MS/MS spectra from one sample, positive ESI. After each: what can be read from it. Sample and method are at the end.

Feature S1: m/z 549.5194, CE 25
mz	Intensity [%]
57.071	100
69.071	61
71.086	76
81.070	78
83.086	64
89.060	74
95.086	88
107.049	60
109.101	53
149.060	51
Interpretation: By mass alone: 95.086 C7H11+, 81.070 C6H9+, 57.071 C4H9+. No formula scored well. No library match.

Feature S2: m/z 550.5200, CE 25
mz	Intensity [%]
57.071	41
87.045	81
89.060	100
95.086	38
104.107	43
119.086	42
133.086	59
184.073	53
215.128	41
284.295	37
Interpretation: By mass alone: 104.107 C5H14NO+, 89.060 C4H9O2+, 87.045 C4H7O2+. No formula scored well. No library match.

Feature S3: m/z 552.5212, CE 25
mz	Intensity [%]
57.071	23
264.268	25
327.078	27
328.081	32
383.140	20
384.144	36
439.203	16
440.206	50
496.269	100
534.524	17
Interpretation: By mass alone: 57.071 C4H9+. No formula scored well. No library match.

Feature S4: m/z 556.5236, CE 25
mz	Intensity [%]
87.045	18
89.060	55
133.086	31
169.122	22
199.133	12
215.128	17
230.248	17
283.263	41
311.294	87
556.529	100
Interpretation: By mass alone: 89.060 C4H9O2+, 87.045 C4H7O2+. No formula scored well. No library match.

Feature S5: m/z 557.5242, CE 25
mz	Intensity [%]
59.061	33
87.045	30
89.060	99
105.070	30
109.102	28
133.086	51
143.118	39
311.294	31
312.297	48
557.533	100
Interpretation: By mass alone: 105.070 C8H9+, 89.060 C4H9O2+, 59.061 C2H7N2+. No formula scored well. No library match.

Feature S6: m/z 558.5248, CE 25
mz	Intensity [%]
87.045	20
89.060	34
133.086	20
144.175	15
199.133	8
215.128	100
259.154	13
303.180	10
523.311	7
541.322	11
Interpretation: By mass alone: 89.060 C4H9O2+, 87.045 C4H7O2+. No formula scored well. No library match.

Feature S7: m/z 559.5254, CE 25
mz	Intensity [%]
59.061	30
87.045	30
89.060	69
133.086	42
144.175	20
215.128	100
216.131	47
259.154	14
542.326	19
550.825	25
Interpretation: By mass alone: 89.060 C4H9O2+, 87.045 C4H7O2+, 59.061 C2H7N2+. No formula scored well. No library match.

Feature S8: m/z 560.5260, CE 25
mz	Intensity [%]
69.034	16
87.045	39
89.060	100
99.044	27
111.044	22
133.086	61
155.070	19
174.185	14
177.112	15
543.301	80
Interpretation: By mass alone: 99.044 C5H7O2+, 89.060 C4H9O2+, 87.045 C4H7O2+. No formula scored well. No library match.

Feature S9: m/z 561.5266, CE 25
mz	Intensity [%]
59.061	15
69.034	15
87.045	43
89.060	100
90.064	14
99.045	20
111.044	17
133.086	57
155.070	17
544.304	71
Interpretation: By mass alone: 99.045 C5H7O2+, 89.060 C4H9O2+, 87.045 C4H7O2+. No formula scored well. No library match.

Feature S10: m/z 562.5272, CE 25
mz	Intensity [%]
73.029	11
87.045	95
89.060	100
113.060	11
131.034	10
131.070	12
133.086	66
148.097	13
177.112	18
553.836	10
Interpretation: By mass alone: 89.060 C4H9O2+, 87.045 C4H7O2+, 73.029 C3H5O2+. No formula scored well. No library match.

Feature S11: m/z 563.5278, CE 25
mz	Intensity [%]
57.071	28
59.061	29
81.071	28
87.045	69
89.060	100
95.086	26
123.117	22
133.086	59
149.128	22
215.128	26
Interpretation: By mass alone: 89.060 C4H9O2+, 87.045 C4H7O2+, 59.061 C2H7N2+. No formula scored well. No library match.

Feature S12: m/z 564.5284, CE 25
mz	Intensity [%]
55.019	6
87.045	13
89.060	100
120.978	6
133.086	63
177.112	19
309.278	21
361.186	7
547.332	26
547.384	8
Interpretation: By mass alone: 89.060 C4H9O2+, 87.045 C4H7O2+, 55.019 C3H3O+. No formula scored well. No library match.

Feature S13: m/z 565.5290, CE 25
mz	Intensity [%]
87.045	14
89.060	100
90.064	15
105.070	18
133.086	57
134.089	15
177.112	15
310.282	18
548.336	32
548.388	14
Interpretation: By mass alone: 105.070 C8H9+, 89.060 C4H9O2+, 87.045 C4H7O2+. No formula scored well. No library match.

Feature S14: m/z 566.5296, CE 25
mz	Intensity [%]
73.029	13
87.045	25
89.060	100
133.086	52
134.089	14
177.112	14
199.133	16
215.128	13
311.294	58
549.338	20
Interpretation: By mass alone: 89.060 C4H9O2+, 87.045 C4H7O2+, 73.029 C3H5O2+. No formula scored well. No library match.

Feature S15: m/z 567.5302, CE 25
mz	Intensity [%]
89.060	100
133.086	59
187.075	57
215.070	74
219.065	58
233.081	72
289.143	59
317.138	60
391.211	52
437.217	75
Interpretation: By mass alone: 89.060 C4H9O2+. No formula scored well. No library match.

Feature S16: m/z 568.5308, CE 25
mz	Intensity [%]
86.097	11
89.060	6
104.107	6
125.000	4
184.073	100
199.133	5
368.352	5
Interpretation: By mass alone: 104.107 C5H14NO+, 89.060 C4H9O2+, 86.097 C5H12N+. No formula scored well. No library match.

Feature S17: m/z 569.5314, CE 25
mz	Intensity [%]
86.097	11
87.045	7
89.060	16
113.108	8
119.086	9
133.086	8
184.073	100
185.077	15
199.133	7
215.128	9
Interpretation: By mass alone: 89.060 C4H9O2+, 87.045 C4H7O2+, 86.097 C5H12N+. No formula scored well. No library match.

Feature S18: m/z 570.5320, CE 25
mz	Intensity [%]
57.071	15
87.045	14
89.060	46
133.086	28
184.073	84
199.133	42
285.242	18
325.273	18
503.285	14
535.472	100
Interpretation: By mass alone: 89.060 C4H9O2+, 87.045 C4H7O2+, 57.071 C4H9+. No formula scored well. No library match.

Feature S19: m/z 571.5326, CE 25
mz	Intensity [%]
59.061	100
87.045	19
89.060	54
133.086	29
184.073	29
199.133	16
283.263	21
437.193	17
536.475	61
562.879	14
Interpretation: By mass alone: 89.060 C4H9O2+, 87.045 C4H7O2+, 59.061 C2H7N2+. No formula scored well. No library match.

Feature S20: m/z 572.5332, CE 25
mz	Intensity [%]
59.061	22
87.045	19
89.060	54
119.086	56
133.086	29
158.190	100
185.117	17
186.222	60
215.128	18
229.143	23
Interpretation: By mass alone: 89.060 C4H9O2+, 87.045 C4H7O2+, 59.061 C2H7N2+. No formula scored well. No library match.

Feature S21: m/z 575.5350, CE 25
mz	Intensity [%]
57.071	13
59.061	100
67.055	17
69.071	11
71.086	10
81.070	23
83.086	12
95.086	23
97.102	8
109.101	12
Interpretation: By mass alone: 95.086 C7H11+, 81.070 C6H9+, 59.061 C2H7N2+. No formula scored well. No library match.

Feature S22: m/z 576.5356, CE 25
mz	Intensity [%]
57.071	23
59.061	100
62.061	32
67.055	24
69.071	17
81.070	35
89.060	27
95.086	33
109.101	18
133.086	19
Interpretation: Ion formula C37H70NO3+; adduct and structure open. A better scan would help confirm this.

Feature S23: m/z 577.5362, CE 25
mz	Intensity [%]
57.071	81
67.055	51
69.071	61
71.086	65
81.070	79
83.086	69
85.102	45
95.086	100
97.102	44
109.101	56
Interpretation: Tentative formulas, best first: C41H69O+ (score 0.67, explains 68%). Top candidate: [M+H]+ of C41H68O. Under C41H69O+: peaks explained: 95.086 C7H11+, 57.071 C4H9+. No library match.

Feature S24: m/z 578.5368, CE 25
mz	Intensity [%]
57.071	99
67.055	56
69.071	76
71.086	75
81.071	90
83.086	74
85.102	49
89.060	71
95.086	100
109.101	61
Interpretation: By mass alone: 95.086 C7H11+, 81.071 C6H9+, 57.071 C4H9+. No formula scored well. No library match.

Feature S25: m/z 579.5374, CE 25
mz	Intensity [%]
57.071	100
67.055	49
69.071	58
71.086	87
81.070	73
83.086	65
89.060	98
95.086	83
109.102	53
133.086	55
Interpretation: Tentative composition C37H71O4+. A better scan would help confirm this.

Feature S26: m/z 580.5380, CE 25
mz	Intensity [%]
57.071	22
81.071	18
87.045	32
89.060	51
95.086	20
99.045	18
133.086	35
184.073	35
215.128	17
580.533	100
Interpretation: By mass alone: 95.086 C7H11+, 89.060 C4H9O2+, 87.045 C4H7O2+. No formula scored well. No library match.

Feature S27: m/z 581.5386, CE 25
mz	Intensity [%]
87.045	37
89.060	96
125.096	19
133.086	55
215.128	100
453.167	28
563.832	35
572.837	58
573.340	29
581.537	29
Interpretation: By mass alone: 89.060 C4H9O2+, 87.045 C4H7O2+. No formula scored well. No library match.

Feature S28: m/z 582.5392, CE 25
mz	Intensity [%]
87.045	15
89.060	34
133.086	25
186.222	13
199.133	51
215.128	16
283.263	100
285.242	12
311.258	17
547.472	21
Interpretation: By mass alone: 89.060 C4H9O2+, 87.045 C4H7O2+. No formula scored well. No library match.

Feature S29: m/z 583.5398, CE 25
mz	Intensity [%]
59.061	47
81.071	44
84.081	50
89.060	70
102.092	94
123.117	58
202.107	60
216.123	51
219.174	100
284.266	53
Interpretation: By mass alone: 102.092 C5H12NO+, 89.060 C4H9O2+, 84.081 C5H10N+. No formula scored well. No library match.

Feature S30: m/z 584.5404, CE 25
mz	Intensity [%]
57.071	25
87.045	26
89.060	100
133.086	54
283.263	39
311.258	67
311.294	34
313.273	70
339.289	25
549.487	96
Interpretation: By mass alone: 89.060 C4H9O2+, 87.045 C4H7O2+, 57.071 C4H9+. No formula scored well. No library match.

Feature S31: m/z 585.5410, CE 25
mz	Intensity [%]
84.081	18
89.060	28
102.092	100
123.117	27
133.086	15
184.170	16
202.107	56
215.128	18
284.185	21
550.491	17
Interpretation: By mass alone: 102.092 C5H12NO+, 89.060 C4H9O2+, 84.081 C5H10N+. No formula scored well. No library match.

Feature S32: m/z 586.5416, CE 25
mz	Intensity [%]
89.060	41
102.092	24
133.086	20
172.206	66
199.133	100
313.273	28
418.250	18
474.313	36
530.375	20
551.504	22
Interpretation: Ion formula C35H72NO5+; adduct and structure open.

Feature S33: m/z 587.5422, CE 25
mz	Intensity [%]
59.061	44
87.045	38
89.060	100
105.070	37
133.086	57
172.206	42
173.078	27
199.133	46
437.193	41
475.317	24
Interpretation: By mass alone: 89.060 C4H9O2+, 87.045 C4H7O2+, 59.061 C2H7N2+. No formula scored well. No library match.

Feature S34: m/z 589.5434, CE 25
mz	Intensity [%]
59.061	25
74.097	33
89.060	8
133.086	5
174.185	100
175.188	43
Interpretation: By mass alone: 89.060 C4H9O2+, 74.097 C4H12N+, 59.061 C2H7N2+. No formula scored well. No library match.

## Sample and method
Sample origin: Mus musculus
MS platform: Thermo Q Exactive Plus Orbitrap
Study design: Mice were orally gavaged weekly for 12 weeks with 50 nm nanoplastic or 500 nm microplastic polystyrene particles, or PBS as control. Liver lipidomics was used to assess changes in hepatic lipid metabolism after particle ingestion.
Treatment: vehicle (PBS)
Time: 12 weeks
Material: liver
Run details: sample source: Liver; condition: PBS
Title: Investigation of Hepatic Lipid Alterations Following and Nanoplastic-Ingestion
